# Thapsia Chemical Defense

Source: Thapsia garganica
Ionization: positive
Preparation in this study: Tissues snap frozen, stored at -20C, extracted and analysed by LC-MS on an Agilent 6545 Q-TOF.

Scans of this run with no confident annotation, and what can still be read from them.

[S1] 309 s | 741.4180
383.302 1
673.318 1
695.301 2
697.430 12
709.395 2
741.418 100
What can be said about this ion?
Best ion formula, uncertain: C40H62NaO11+. This scan alone may not settle the call.
Peak assignments: m/z 697.430 C39H62NaO9+ loss of CO2 | m/z 741.418 C40H62NaO11+ (precursor)

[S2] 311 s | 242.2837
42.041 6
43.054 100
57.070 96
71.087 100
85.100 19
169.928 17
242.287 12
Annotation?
Composition C16H36N+; not identified further. Class: Organonitrogen compounds. This scan alone may not settle the call.
Peak assignments: m/z 43.054 C3H7+ | m/z 57.070 C4H9+

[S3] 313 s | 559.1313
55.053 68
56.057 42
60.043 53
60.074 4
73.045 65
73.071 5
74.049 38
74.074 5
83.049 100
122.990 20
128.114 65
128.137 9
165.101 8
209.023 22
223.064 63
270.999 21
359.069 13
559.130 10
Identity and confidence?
By mass alone: 83.049 C5H7O+, 60.043 C2H6NO+, 55.053 C4H7+. No formula scored well. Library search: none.

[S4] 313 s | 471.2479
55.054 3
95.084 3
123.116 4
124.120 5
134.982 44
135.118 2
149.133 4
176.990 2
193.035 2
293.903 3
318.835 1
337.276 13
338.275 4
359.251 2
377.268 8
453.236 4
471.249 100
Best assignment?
C22H41NaO7P+; most likely C22H41O7P as [M+Na]+. No structure assigned. Class: Glycerophospholipids. This scan alone may not settle the call.
Candidates for C22H41O7P [M+Na]+, with the chance of each: CCCCCC=CCC=CCCCCCCCC(=O)OCC(O)COP(=O)(O)OC: 37% | CCCCCC=CCC=CCCCCCCCC(=O)OC(CO)COP(=O)(O)OC (in silico): 4% | something else: 59%
Peak assignments: m/z 55.054 C4H7+ | m/z 123.116 C9H15+ | m/z 134.982 CH5NaO4P+ | m/z 453.236 C22H39NaO6P+ loss of H2O | m/z 471.249 C22H41NaO7P+ (precursor)

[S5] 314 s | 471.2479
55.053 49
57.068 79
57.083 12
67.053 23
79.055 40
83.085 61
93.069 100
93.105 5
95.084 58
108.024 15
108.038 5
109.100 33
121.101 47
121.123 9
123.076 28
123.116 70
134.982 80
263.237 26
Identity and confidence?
C22H41NaO7P+; most likely C22H41O7P as [M+Na]+. No structure assigned. Class: Glycerophospholipids. This scan alone may not settle the call.
Candidates for C22H41O7P [M+Na]+, with the chance of each: CCCCCC=CCC=CCCCCCCCC(=O)OCC(O)COP(=O)(O)OC: 37% | CCCCCC=CCC=CCCCCCCCC(=O)OC(CO)COP(=O)(O)OC (in silico): 4% | something else: 59%
Peak assignments: m/z 55.053 C4H7+ | m/z 79.055 C6H7+ | m/z 83.085 C6H11+ | m/z 93.069 C7H9+ | m/z 109.100 C8H13+ | m/z 121.101 C9H13+ | m/z 123.116 C9H15+ | m/z 134.982 CH5NaO4P+ | m/z 263.237 C18H31O+

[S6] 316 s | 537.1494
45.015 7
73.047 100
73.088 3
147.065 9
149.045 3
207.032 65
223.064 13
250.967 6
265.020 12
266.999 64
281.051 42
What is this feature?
Likely siloxane background ion.

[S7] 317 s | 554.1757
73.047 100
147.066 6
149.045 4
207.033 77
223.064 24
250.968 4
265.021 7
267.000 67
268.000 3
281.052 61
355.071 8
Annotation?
Likely siloxane background ion.

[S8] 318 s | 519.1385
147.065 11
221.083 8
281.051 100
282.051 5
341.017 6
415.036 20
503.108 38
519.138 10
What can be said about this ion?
Likely siloxane background ion.

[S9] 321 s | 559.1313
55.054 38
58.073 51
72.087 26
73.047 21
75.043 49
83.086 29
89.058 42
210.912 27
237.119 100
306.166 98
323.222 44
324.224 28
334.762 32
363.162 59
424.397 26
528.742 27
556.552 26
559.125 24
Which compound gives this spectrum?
By mass alone: 83.086 C6H11+, 55.054 C4H7+. No formula scored well. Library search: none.

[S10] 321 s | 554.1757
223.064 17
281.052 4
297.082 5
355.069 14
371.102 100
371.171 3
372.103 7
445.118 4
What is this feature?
Likely siloxane background ion.

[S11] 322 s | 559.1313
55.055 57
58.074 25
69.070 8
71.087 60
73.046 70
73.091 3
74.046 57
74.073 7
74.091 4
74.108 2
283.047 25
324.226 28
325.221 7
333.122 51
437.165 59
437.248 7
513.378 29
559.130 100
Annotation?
By mass alone: 69.070 C5H9+, 55.055 C4H7+. No formula scored well. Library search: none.

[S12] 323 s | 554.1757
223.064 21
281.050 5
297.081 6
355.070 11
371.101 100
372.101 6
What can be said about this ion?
Likely siloxane background ion.

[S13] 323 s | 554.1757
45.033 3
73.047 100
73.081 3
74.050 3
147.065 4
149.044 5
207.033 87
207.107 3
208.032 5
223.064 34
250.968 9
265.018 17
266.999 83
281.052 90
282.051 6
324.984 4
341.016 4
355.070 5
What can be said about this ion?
Likely siloxane background ion.

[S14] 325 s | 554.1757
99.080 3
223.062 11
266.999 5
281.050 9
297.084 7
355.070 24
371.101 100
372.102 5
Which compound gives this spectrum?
Likely siloxane background ion.

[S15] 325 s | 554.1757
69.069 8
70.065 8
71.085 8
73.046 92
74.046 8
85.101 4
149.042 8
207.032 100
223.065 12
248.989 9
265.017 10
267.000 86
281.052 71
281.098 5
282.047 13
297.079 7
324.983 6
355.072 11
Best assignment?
By mass alone: 71.085 C5H11+, 70.065 C4H8N+, 69.069 C5H9+. No formula scored well. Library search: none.

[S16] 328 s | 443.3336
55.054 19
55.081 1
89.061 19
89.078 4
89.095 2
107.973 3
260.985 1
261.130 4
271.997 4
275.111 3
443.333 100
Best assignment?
Best ion formula, uncertain: C23H48NaO6+. This scan alone may not settle the call.

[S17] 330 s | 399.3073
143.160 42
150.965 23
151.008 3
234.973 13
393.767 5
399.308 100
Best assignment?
Best ion formula, uncertain: C21H44NaO5+. This scan alone may not settle the call.

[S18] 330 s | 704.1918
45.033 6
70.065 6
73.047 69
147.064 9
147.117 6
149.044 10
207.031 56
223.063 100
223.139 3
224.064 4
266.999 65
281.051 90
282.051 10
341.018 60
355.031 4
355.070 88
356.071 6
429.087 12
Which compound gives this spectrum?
By mass alone: 147.117 C11H15+, 70.065 C4H8N+, 45.033 C2H5O+. No formula scored well. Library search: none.

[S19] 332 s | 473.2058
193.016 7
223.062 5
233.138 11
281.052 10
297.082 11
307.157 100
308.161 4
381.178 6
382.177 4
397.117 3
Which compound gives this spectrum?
Candidate ion formulas, none certain: C20H33N4O7S+ (score 0.15, explains 97%). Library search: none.

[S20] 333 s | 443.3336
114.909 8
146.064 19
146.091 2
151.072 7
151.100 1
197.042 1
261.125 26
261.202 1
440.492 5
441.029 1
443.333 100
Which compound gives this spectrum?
Best ion formula, uncertain: C23H48NaO6+. This scan alone may not settle the call.

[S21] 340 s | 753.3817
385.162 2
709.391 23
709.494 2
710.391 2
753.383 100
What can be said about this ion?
Losses from the precursor: CO2 to 709.391. Candidate ion formulas, none certain: C40H58NaO12+ (score 0.10, explains 60%). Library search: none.

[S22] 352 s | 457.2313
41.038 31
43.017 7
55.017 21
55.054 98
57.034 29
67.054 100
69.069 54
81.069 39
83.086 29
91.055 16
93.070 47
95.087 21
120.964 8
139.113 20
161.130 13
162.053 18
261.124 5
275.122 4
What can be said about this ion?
By mass alone: 93.070 C7H9+, 83.086 C6H11+, 81.069 C6H9+, 69.069 C5H9+, 67.054 C5H7+, 57.034 C3H5O+, 55.054 C4H7+, 55.017 C3H3O+, 43.017 C2H3O+, 41.038 C3H5+. Candidate ion formulas, none certain: C25H33N2O6+ (score 0.18, explains 77%). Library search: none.

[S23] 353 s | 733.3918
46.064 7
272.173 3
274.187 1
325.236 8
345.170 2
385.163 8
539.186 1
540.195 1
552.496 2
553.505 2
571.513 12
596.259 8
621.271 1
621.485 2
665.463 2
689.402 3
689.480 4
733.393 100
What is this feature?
Best ion formula, uncertain: C42H54N4NaO6+.

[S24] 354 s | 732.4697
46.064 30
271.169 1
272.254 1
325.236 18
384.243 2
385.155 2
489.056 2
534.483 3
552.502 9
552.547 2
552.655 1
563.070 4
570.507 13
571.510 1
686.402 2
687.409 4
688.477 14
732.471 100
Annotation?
Losses from the precursor: CO2 to 688.477, C2H7N to 687.409. By mass alone: 46.064 C2H8N+. No formula scored well. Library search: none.

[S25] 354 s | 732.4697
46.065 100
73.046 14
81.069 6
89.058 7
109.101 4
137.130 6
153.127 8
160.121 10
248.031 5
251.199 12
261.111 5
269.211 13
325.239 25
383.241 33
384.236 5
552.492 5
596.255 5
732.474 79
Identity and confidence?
By mass alone: 153.127 C10H17O+, 89.058 C4H9O2+, 81.069 C6H9+, 46.065 C2H8N+. No formula scored well. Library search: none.
